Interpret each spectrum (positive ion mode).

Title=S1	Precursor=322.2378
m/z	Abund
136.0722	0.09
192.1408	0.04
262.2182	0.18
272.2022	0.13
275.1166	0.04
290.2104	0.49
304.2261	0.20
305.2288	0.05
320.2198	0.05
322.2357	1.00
C19H32NO3+; most likely C19H31NO3 as [M+H]+. No structure assigned. This scan alone may not settle the call. Observed at 323 s.
Fragment ions: 290.2104 C18H28NO2+ (CH4O lost); 304.2261 C19H30NO2+ (H2O lost); 322.2357 C19H32NO3+ precursor
Possible structures for C19H31NO3 [M+H]+ (probability): methyl 12-(5-hydroxy-6-methyl-2-pyridinyl)dodecanoate, COC(=O)CCCCCCCCCCCc1ccc(O)c(C)n1: 24%; something else: 76%

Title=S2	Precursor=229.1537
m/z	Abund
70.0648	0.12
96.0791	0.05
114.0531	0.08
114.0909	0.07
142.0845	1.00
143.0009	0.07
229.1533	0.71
Tentatively Tmap, CC(C(=O)N1CCCC1C(=O)[O-])[N+](C)(C)C (C11H21N2O3, [M]+). Observed at 27 s.
Fragment ions: 70.0648 C4H8N+; 96.0791 C6H10N+; 114.0531 C5H8NO2+; 114.0909 C6H12NO+; 142.0845 C7H12NO2+ (C4H9NO lost); 229.1533 C11H21N2O3+ precursor
Possible structures (probability): Tmap, CC(C(=O)N1CCCC1C(=O)[O-])[N+](C)(C)C as [M]+: 67%; C[N+](C)(C)CCC(=O)N1CCCC1C(=O)O as [M]+ (in silico): 3%; something else: 30%

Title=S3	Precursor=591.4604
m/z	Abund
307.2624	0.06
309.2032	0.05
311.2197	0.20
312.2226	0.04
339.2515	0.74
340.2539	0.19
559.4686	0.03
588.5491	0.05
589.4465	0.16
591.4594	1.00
Tentative composition C36H63O6+. This scan alone may not settle the call. Observed at 572 s.
Fragment ions: 307.2624 C20H35O2+; 309.2032 C18H29O4+; 311.2197 C18H31O4+; 339.2515 C20H35O4+; 591.4594 C36H63O6+ precursor

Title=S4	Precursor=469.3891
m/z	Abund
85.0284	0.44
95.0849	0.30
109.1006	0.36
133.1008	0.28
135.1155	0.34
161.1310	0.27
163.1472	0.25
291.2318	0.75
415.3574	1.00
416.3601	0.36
Tentative composition C28H53O5+. This scan alone may not settle the call. Observed at 539 s.
Fragment ions: 85.0284 C4H5O2+; 95.0849 C7H11+; 109.1006 C8H13+; 133.1008 C10H13+; 135.1155 C10H15+; 161.1310 C12H17+; 163.1472 C12H19+; 415.3574 C28H47O2+ (3 H2O lost)
Possible structures for C28H52O5 [M+H]+ (probability): CC(CCCC(C)(O)CCCC(C)C(=O)O)CCCC1(C)CCC2CC(O)C(C)C(C)C2O1: 10%; something else: 90%

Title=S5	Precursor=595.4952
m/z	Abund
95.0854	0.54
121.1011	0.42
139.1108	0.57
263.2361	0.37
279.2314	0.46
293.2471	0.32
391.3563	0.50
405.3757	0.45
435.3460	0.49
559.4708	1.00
C36H67O6+; most likely C36H66O6 as [M+H]+. No structure assigned. Observed at 577 s.
Fragment ions: 95.0854 C7H11+; 121.1011 C9H13+; 139.1108 C9H15O+; 263.2361 C18H31O+; 279.2314 C18H31O2+; 293.2471 C19H33O2+; 391.3563 C26H47O2+; 435.3460 C27H47O4+; 559.4708 C36H63O4+ (2 H2O lost)

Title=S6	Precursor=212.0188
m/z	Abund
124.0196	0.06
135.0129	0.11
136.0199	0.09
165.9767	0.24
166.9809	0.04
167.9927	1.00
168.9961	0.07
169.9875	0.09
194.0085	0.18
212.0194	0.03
[M+H]+ of C9H9NOS2, probably 2-(1,3-benzothiazol-2-ylsulfanyl)ethanol, OCCSc1nc2ccccc2s1. Observed at 293 s.
Fragment ions: 124.0196 C6H6NS+ (C3H4OS lost); 136.0199 C7H6NS+ (*c1nc2ccccc2s1); 165.9767 C7H4NS2+ (C2H6O lost); 167.9927 C7H6NS2+ (C2H4O lost); 194.0085 C9H8NS2+ (H2O lost); 212.0194 C9H10NOS2+ precursor
Possible structures for C9H9NOS2 [M+H]+ (probability): 2-(1,3-benzothiazol-2-ylsulfanyl)ethanol, OCCSc1nc2ccccc2s1: 73%; 1-(1,3-benzothiazol-2-ylsulfanyl)ethanol, CC(O)Sc1nc2ccccc2s1: 3%; 2-(2,1-benzothiazol-3-ylsulfanyl)ethanol, OCCSc1snc2ccccc12: 3%; something else: 21%

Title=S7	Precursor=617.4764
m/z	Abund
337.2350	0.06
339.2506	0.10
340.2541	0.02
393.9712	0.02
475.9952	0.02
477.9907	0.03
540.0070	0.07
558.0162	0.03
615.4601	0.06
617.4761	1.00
Tentative composition C36H66NaO6+. Observed at 573 s.

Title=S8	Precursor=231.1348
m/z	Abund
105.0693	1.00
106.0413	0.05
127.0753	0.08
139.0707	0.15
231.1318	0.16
Tentatively 2-N-[(2-methylphenyl)methyl]-1,3,5-triazine-2,4,6-triamine, Cc1ccccc1CNc1nc(N)nc(N)n1 (C11H14N6, [M+H]+). Class: Benzene and substituted derivatives. Observed at 215 s.
Possible structures for C11H14N6 [M+H]+ (probability): 2-N-[(2-methylphenyl)methyl]-1,3,5-triazine-2,4,6-triamine, Cc1ccccc1CNc1nc(N)nc(N)n1: 51%; 2-N-[(4-methylphenyl)methyl]-1,3,5-triazine-2,4,6-triamine, Cc1ccc(CNc2nc(N)nc(N)n2)cc1: 4%; something else: 45%

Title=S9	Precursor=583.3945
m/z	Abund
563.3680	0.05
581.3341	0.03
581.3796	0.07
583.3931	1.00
Tentative composition C34H56NaO6+. Observed at 520 s.

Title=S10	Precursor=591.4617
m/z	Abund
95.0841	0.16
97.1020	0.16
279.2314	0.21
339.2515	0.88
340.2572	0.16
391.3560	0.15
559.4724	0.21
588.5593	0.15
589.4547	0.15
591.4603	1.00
Tentative composition C36H63O6+. This scan alone may not settle the call. Observed at 569 s.
Fragment ions: 95.0841 C7H11+; 97.1020 C7H13+; 279.2314 C18H31O2+; 339.2515 C20H35O4+; 391.3560 C26H47O2+

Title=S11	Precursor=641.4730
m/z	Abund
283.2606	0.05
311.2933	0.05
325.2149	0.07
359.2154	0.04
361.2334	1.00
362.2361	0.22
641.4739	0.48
Ranked ion formulas (unconfirmed): C35H65N2O8+, score 0.09. Observed at 593 s.

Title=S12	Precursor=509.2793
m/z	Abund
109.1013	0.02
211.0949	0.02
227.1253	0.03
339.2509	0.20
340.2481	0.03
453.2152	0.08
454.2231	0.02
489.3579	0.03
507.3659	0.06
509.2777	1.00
Tentative composition C29H43NaO4P+. Another ion of the same compound would help confirm this. Observed at 497 s.

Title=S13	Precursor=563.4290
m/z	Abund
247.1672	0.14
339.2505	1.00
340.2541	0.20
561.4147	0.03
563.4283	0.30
Tentative composition C32H60NaO6+. Observed at 546 s.

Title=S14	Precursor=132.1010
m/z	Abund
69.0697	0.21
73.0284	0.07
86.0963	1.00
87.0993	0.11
Likely Isoleucine, CCC(C)C(N)C(=O)O or a close isomer (C6H13NO2, [M+H]+). Class: Carboxylic acids and derivatives. Observed at 23 s.
Fragment ions: 69.0697 C5H9+ (CH5NO2 lost); 73.0284 C3H5O2+ (C3H9N lost); 86.0963 C5H12N+ (CH2O2 lost)
Possible structures for C6H13NO2 [M+H]+ (probability): Isoleucine, CCC(C)C(N)C(=O)O: 83%; something else: 17%

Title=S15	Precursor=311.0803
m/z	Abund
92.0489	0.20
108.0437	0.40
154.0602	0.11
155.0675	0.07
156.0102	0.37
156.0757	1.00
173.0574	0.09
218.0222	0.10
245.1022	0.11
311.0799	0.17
[M+H]+ of C12H14N4O4S, probably Sulfadimethoxine, COc1cc(NS(=O)(=O)c2ccc(N)cc2)nc(OC)n1. Observed at 269 s.
Fragment ions: 92.0489 C6H6N+ (*c1ccc(N)cc1); 108.0437 C6H6NO+; 154.0602 C6H8N3O2+ (*Nc1cc(OC)nc(OC)n1); 156.0102 C6H6NO2S+ (*S(=O)(=O)c1ccc(N)cc1); 156.0757 C6H10N3O2+ (*Nc1cc(OC)nc(OC)n1); 218.0222 C6H8N3O4S+ (*S(=O)(=O)Nc1cc(OC)nc(OC)n1); 245.1022 C12H13N4O2+ (H2O2S lost); 311.0799 C12H15N4O4S+ precursor
Possible structures for C12H14N4O4S [M+H]+ (probability): Sulfadimethoxine, COc1cc(NS(=O)(=O)c2ccc(N)cc2)nc(OC)n1: 79%; sulphamoprine, COc1cc(OC)nc(NS(=O)(=O)c2ccc(N)cc2)n1: 9%; Sulfadoxine, COc1ncnc(NS(=O)(=O)c2ccc(N)cc2)c1OC: 5%; something else: 7%

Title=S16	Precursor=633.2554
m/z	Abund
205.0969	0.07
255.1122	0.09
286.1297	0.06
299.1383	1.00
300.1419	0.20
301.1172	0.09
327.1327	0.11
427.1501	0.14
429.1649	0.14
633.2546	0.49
Tentative composition C33H37N4O9+. Observed at 349 s.
Fragment ions: 205.0969 C11H13N2O2+; 255.1122 C15H15N2O2+; 301.1172 C16H17N2O4+; 327.1327 C18H19N2O4+; 633.2546 C33H37N4O9+ precursor

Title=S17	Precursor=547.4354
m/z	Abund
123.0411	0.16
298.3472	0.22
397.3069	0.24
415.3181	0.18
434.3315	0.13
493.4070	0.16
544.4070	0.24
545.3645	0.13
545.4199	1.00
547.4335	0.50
Tentative composition C34H59O5+. This scan alone may not settle the call. Observed at 571 s.

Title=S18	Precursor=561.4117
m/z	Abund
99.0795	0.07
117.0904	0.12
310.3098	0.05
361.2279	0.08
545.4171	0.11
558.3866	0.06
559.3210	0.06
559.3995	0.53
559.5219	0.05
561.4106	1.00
Tentative composition C34H57O6+. This scan alone may not settle the call. Observed at 523 s.

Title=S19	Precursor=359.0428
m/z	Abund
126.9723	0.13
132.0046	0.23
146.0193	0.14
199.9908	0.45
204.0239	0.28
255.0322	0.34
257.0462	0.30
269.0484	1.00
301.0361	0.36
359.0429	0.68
Tentatively Uric acid, O=c1[nH]c(=O)c2[nH]c(O)nc2[nH]1 (C5H4N4O3, [2M+Na]+). Another ion of the same compound would help confirm this. Observed at 16 s.
Fragment ions: 269.0484 C8H6N8NaO2+ (C2H2O4 lost); 301.0361 C8H6N8NaO4+ (C2H2O2 lost); 359.0429 C10H8N8NaO6+ precursor

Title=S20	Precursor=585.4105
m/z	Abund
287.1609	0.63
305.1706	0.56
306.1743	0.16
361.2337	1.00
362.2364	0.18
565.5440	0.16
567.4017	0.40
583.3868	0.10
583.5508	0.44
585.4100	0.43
Losses from the precursor: H2O to 567.4017. Ranked ion formulas (unconfirmed): C31H57N2O8+, score 0.83. The first would be C31H56N2O8 as [M+H]+. Under C31H57N2O8+: main product ions: 567.4017 C31H55N2O7+, 361.2337 C17H33N2O6+. Observed at 555 s.

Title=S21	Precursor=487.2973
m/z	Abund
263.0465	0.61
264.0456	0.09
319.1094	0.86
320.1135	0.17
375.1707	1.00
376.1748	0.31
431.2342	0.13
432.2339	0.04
Tentatively CC(C)(C)c1cc2c(c(C(C)(C)C)c1)OP(=O)(O)Oc1c(cc(C(C)(C)C)cc1C(C)(C)C)C2 (C29H43O4P, [M+H]+). Class: Organic phosphoric acids and derivatives. Observed at 498 s.
Fragment ions: 319.1094 C17H20O4P+; 375.1707 C21H28O4P+; 431.2342 C25H36O4P+ (C4H8 lost)
Possible structures for C29H43O4P [M+H]+ (probability): CC(C)(C)c1cc2c(c(C(C)(C)C)c1)OP(=O)(O)Oc1c(cc(C(C)(C)C)cc1C(C)(C)C)C2: 58%; something else: 42%

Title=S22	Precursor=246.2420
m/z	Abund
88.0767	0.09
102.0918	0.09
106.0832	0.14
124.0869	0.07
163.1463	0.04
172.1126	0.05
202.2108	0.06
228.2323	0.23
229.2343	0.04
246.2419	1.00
The ion is C14H32NO2+. This scan alone may not settle the call. Observed at 308 s.

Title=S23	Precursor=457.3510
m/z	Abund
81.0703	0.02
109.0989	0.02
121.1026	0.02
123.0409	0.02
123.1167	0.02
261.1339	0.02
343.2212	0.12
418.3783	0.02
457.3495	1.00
By mass alone: 123.1167 C9H15+, 81.0703 C6H9+. Observed at 515 s.

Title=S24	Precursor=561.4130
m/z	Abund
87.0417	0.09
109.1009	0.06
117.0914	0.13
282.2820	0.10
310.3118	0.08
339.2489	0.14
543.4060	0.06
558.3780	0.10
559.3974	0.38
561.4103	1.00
Tentative composition C34H57O6+. This scan alone may not settle the call. Observed at 522 s.

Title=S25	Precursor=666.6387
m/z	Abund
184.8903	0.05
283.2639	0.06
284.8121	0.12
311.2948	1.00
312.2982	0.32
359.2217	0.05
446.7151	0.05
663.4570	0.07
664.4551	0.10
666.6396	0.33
Tentative composition C42H84NO4+. Observed at 599 s.
Fragment ions: 283.2639 C18H35O2+; 311.2948 C20H39O2+; 666.6396 C42H84NO4+ precursor
Possible structures for C42H84NO4 [M]+ (probability): dimethylbis[2-(octadecanoyloxy)ethyl]azanium, CCCCCCCCCCCCCCCCCC(=O)OCC[N+](C)(C)CCOC(=O)CCCCCCCCCCCCCCCCC: 30%; something else: 70%

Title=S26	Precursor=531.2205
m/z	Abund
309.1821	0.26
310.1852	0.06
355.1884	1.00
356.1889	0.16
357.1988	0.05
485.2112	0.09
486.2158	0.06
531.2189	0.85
C26H36NaO10+; most likely C26H36O10 as [M+Na]+. No structure assigned. Observed at 363 s.
Fragment ions: 357.1988 C20H30NaO4+; 485.2112 C25H34NaO8+ (CH2O2 lost); 531.2189 C26H36NaO10+ precursor

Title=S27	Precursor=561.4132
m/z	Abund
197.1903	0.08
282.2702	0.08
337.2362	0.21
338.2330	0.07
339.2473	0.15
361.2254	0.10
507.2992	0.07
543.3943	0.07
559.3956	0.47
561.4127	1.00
Tentative composition C34H57O6+. This scan alone may not settle the call. Observed at 528 s.

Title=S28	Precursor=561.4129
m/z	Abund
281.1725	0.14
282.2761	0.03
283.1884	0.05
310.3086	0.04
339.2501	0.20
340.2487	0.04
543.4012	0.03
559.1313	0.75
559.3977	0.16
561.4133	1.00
Tentative composition C34H57O6+. This scan alone may not settle the call. Observed at 541 s.

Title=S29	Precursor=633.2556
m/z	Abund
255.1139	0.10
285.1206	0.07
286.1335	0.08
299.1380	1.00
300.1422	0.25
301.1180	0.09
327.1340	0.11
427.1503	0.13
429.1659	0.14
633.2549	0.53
Tentative composition C33H37N4O9+. Observed at 341 s.
Fragment ions: 255.1139 C20H15+; 285.1206 C16H17N2O3+; 286.1335 C19H16N3+; 299.1380 C17H19N2O3+; 633.2549 C33H37N4O9+ precursor

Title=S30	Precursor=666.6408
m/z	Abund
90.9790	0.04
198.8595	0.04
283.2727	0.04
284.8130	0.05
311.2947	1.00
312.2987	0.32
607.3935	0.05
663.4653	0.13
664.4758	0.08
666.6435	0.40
Reads as siloxane background ion. This scan alone may not settle the call. Observed at 602 s.

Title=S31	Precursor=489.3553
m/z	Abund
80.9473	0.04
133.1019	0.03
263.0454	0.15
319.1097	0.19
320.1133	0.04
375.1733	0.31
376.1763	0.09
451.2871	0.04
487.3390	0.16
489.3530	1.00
Unknown. Observed at 505 s.

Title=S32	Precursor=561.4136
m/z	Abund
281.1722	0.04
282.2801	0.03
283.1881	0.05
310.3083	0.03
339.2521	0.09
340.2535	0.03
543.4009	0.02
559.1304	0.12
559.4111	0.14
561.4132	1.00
Tentative composition C34H57O6+. This scan alone may not settle the call. Observed at 540 s.

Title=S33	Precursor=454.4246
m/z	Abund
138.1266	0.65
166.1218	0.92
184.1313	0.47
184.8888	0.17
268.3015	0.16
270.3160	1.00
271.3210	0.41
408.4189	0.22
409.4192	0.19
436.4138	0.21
[M+H]+ of C28H55NO3; a weak lead is 10-(octadecylamino)-10-oxodecanoic acid, CCCCCCCCCCCCCCCCCCNC(=O)CCCCCCCCC(=O)O or something close to it. Class: Fatty Acyls. Observed at 584 s.
Fragment ions: 138.1266 C9H16N+; 166.1218 C10H16NO+; 184.1313 C10H18NO2+; 270.3160 C18H40N+; 408.4189 C27H54NO+ (CH2O2 lost); 436.4138 C28H54NO2+ (H2O lost)
Possible structures for C28H55NO3 [M+H]+ (probability): 10-(octadecylamino)-10-oxodecanoic acid, CCCCCCCCCCCCCCCCCCNC(=O)CCCCCCCCC(=O)O: 68%; something else: 32%

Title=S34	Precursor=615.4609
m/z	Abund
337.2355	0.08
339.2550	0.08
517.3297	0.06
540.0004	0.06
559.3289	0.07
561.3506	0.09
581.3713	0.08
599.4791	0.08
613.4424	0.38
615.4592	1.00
Tentative composition C36H64NaO6+. This scan alone may not settle the call. Observed at 556 s.

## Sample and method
Organism: Homo sapiens
Mass spectrometer: maXis
Preparation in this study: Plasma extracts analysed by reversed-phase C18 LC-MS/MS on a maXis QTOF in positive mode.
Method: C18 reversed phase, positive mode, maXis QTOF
Material: blood plasma
Title: ONR - Human-Plasma - QTOF
